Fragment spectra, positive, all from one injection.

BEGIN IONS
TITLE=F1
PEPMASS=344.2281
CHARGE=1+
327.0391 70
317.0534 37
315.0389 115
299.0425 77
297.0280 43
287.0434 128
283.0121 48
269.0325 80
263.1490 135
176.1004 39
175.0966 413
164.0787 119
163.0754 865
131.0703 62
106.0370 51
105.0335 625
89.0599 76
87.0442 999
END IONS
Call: [M+NH4]+ of C14H30O8, probably heptaethylene glycol, OCCOCCOCCOCCOCCOCCOCCO. Confidence 0.70. Retention 80 s.
Possible structures for C14H30O8 [M+NH4]+ (probability): heptaethylene glycol, OCCOCCOCCOCCOCCOCCOCCO (70%) | none of these (30%)
Annotated peaks: 87.0442: C4H7O2+ | 89.0599: C4H9O2+ (*CCOCCO) | 105.0335: C7H5O+ | 131.0703: C6H11O3+ | 163.0754: C10H11O2+ | 175.0966: C8H15O4+ | 263.1490: C12H23O6+

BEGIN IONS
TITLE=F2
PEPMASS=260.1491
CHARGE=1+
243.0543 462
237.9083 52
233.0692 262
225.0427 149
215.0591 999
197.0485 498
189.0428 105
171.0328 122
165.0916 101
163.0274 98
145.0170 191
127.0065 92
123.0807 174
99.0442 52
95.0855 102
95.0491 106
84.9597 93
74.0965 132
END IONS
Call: Best ion formula, uncertain: C12H22NO5+. This scan alone may not settle the call. Some main peaks are unassigned, so the spectrum may be mixed. Retention 78 s.

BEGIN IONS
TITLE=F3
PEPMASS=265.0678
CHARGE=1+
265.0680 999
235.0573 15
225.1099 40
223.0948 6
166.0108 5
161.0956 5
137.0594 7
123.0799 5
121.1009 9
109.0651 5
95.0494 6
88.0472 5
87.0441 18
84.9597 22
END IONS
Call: Composition C11H14NaO6+; not identified further. Another ion of the same compound would help confirm this. Retention 81 s.

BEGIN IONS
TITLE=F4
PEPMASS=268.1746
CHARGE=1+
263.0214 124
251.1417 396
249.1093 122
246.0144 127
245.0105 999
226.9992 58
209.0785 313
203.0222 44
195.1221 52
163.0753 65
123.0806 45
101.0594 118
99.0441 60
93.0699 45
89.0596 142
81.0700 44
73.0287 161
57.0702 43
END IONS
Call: Composition C11H26NO6+; not identified further. This scan alone may not settle the call. Retention 82 s.

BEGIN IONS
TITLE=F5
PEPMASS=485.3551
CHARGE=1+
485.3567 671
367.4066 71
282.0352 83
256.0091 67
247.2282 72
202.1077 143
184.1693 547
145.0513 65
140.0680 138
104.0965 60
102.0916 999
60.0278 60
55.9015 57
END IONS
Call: C26H49N2O6+; most likely C26H48N2O6 as [M+H]+. No structure assigned. Confidence 0.85. Retention 78 s.
Possible structures for C26H48N2O6 [M+H]+ (probability): CC1(C)CC(OC(=O)CCC(=O)OC2CC(C)(C)N(CCO)C(C)(C)C2)CC(C)(C)N1CCO (46%) | CCON1C(C)(C)CC(OC(=O)CCC(=O)OC2CC(C)(C)N(OCC)C(C)(C)C2)CC1(C)C (11%) | CC1(C)CC(C(CC(=O)O)(C(=O)O)C2CC(C)(C)N(CCO)C(C)(C)C2)CC(C)(C)N1CCO (4%) | CC(C)C1CC(OC(=O)CCC(=O)OC2CC(C(C)C)N(O)C(C(C)C)C2)CC(C(C)C)N1O (3%) | CC(O)N1C(C)(C)CC(OC(=O)CCC(=O)OC2CC(C)(C)N(C(C)O)C(C)(C)C2)CC1(C)C (3%) | none of these (33%)
Annotated peaks: 102.0916: C5H12NO+ | 184.1693: C11H22NO+ | 202.1077: C9H16NO4+ | 247.2282: C14H31O3+ | 485.3567: C26H49N2O6+ precursor

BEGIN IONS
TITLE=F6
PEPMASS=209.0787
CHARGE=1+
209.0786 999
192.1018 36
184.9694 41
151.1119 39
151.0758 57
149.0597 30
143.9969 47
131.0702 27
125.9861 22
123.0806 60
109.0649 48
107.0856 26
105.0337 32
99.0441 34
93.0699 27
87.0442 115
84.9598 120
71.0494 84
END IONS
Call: C9H14NaO4+; most likely C9H14O4 as [M+Na]+. No structure assigned. Another ion of the same compound would help confirm this. Confidence 0.78. Retention 77 s.
Annotated peaks: 71.0494: C4H7O+ | 87.0442: C4H7O2+ | 93.0699: C7H9+ | 99.0441: C5H7O2+ | 105.0337: C7H5O+ | 107.0856: C8H11+ | 109.0649: C7H9O+ | 123.0806: C8H11O+ | 131.0702: C6H11O3+ | 149.0597: C9H9O2+ | 151.0758: C9H11O2+ | 209.0786: C9H14NaO4+ precursor

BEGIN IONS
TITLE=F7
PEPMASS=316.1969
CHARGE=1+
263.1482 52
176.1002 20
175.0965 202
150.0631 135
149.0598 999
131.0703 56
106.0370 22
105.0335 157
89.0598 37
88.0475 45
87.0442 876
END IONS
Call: Best ion formula, uncertain: C12H30NO8+. Another ion of the same compound would help confirm this. Confidence 0.51. Retention 80 s.
Annotated peaks: 87.0442: C4H7O2+ | 105.0335: C7H5O+ | 131.0703: C6H11O3+ | 149.0598: C9H9O2+ | 263.1482: C12H23O6+

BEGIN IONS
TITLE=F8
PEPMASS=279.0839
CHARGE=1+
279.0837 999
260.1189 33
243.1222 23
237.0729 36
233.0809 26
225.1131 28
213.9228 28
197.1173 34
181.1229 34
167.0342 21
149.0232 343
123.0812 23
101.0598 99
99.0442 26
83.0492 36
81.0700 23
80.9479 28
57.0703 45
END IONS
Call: Best ion formula, uncertain: C12H16NaO6+. Confidence 0.79. Retention 80 s.
Possible structures for C12H16O6 [M+Na]+ (probability): Diethylsuccinoylsuccinate, CCOC(=O)C1=C(O)CC(C(=O)OCC)=C(O)C1 (11%) | none of these (89%)
Annotated peaks: 57.0703: C4H9+ | 81.0700: C6H9+ | 83.0492: C5H7O+ | 99.0442: C5H7O2+ | 101.0598: C5H9O2+ | 123.0812: C8H11O+ | 149.0232: C8H5O3+ | 167.0342: C8H7O4+ | 237.0729: C10H14NaO5+ | 279.0837: C12H16NaO6+ precursor

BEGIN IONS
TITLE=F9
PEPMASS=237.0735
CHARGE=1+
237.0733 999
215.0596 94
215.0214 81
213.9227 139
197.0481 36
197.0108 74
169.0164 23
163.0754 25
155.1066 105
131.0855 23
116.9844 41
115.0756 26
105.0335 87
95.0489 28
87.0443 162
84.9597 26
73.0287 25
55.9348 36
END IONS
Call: Best ion formula, uncertain: C10H14NaO5+. This scan alone may not settle the call. Retention 77 s.

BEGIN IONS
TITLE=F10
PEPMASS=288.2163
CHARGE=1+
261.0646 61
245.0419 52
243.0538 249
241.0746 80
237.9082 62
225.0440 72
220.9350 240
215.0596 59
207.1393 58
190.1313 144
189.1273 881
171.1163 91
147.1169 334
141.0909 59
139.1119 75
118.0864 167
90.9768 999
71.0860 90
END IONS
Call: Best ion formula, uncertain: C15H30NO4+. This scan alone may not settle the call. Some main peaks are unassigned, so the spectrum may be mixed. Retention 78 s.

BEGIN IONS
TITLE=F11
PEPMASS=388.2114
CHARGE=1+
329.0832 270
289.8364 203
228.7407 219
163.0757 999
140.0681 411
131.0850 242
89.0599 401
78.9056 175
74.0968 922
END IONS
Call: Best ion formula, uncertain: C22H30NO5+. Confidence 0.64. Retention 80 s.
Annotated peaks: 74.0968: C4H12N+ | 131.0850: C10H11+ | 163.0757: C10H11O2+

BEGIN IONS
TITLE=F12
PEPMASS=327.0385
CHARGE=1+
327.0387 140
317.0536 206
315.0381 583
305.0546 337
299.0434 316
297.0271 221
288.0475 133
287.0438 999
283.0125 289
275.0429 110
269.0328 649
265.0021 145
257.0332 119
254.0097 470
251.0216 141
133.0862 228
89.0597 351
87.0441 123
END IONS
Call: Losses from the precursor: CO to 299.0434, CH2O to 297.0271. Fragments with one fitting formula: 133.0862 C6H13O3+, 89.0597 C4H9O2+, 87.0441 C4H7O2+. Possible markers: 133.0862 (polyethylene glycol unit), 89.0597 (polyethylene glycol unit). Retention 81 s.

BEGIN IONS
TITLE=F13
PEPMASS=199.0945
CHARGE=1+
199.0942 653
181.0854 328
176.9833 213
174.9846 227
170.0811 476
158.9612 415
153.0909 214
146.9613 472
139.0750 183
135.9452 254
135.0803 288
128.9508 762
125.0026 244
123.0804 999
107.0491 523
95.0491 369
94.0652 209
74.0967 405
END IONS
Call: Fragments with one fitting formula: 94.0652 C6H8N+. Retention 76 s.

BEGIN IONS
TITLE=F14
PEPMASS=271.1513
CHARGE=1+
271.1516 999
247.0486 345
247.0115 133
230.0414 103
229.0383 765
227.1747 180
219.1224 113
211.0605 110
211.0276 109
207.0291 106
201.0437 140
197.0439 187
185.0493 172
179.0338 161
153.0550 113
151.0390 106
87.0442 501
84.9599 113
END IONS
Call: Best ion formula, uncertain: C12H24NaO5+. The call may need more than this one scan. Some main peaks are unassigned, so the spectrum may be mixed. Retention 83 s.

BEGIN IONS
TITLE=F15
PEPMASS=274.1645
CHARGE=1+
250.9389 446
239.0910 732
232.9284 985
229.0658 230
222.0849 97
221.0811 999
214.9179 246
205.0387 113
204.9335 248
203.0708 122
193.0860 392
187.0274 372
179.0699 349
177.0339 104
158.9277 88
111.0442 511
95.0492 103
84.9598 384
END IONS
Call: Best ion formula, uncertain: C13H24NO5+. Some main peaks are unassigned, so the spectrum may be mixed. Retention 75 s.

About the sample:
Organism: Homo sapiens
Acquired on: Q Exactive
Study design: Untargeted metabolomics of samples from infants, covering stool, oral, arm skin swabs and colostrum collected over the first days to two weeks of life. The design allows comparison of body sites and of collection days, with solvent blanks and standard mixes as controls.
Material: arm skin swab
Time: day 1
Extract: ethanol-water (9:1)
Method: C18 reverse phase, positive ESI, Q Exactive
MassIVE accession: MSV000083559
